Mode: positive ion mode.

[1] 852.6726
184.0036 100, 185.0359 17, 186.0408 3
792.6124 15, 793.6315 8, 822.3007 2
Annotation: Likely the lipid PC O-42:5 (C50H92NO7P, [M+H]+). The selected precursor is its M+2 isotope peak. Confidence 0.84. Retention 22.7 min.

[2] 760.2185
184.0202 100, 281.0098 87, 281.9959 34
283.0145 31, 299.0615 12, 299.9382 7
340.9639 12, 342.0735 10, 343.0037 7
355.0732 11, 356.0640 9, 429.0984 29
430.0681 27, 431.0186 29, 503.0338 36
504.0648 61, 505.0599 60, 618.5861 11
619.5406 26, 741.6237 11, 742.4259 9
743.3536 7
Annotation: Reads as siloxane background ion. A better scan would help confirm this. Confidence 0.93. Retention 22.8 min.

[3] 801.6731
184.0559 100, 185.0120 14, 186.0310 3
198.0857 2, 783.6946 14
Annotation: Ion formula C46H92N2O6P+; adduct and structure open. The selected precursor is its M+2 isotope peak. Retention 22.8 min.

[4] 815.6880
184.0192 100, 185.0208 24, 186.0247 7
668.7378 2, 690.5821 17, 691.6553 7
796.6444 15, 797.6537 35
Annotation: Tentative composition C47H94N2O6P+. The selected precursor is its M+2 isotope peak. Retention 22.8 min.

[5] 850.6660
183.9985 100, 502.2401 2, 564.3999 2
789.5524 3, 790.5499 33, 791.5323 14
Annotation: Tentative composition C50H93NO7P+. A better scan would help confirm this. Retention 22.9 min.

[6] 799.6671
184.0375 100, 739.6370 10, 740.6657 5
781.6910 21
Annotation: Ion C46H92N2O6P+, likely [M+H]+ of C46H91N2O6P; structure open. A better scan would help confirm this. Confidence 0.77. Retention 22.9 min.
Fragment ions: 184.0375 C4H11NO5P+; 739.6370 C45H88O5P+ (CH4N2O lost); 740.6657 C45H91NO4P+ (CHNO2 lost)

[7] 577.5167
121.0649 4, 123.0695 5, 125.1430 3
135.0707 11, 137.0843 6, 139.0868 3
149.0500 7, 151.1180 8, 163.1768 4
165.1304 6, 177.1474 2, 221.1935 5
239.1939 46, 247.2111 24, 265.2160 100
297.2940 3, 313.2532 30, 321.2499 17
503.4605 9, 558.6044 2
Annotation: Tentative composition C37H69O4+. Confidence 0.81. Retention 23.1 min.
Fragment ions: 265.2160 C17H29O2+; 313.2532 C22H33O+

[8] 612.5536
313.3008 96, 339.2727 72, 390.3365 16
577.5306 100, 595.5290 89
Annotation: Tentative composition C37H74NO5+. Retention 23.1 min.

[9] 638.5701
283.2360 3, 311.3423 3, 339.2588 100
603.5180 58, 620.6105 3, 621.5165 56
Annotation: Tentative composition C39H76NO5+. A better scan would help confirm this. Retention 23.2 min.

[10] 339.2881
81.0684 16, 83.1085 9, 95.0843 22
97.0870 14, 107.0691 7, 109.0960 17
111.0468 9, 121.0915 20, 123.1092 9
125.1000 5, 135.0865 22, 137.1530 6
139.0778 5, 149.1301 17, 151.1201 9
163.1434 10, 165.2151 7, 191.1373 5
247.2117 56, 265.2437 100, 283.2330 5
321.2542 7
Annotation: Ion formula C21H39O3+; adduct and structure open. A better scan would help confirm this. Much of the strong signal is not assigned to this ion. Retention 23.2 min.

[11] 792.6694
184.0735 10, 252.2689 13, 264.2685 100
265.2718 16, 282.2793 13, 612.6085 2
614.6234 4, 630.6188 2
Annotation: A weak lead: HexCer 42:2;O2, C48H91NO8, [M+H-H2O]+. Confidence 0.70. Retention 23.3 min.
Fragment ions: 252.2689 C17H34N+; 264.2685 C18H34N+; 282.2793 C18H36NO+; 614.6234 C42H80NO+ (C6H10O6 lost)

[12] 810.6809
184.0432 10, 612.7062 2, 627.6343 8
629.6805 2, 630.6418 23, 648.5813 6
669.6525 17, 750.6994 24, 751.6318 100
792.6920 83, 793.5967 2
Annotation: Tentative composition C48H92NO8+. A better scan would help confirm this. Confidence 0.71. Retention 23.3 min.
Fragment ions: 669.6525 C46H85O2+ (C2H7NO6 lost); 751.6318 C45H85NO7+•

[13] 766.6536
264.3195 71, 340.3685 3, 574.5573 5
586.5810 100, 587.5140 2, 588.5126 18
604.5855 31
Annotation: Ion formula C46H88NO7+; adduct and structure open. A better scan would help confirm this. Retention 23.3 min.

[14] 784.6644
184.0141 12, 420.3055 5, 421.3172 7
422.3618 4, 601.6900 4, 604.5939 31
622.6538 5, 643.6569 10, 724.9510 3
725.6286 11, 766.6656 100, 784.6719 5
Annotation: Tentative composition C46H90NO8+. Much of the strong signal is not assigned to this ion. Retention 23.4 min.

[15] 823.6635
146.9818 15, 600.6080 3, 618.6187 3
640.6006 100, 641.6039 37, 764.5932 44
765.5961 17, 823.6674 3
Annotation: Ion C46H93N2NaO6P+, likely [M+Na]+ of C46H93N2O6P; structure open. Confidence 0.90. Retention 23.5 min.
Fragment ions: 146.9818 C2H5NaO4P+; 764.5932 C43H84NNaO6P+ (C3H9N lost); 823.6674 precursor

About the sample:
Species: Homo sapiens
Method: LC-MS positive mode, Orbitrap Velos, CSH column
Extract: modified Folch chloroform/methanol
Material: plasma
Project: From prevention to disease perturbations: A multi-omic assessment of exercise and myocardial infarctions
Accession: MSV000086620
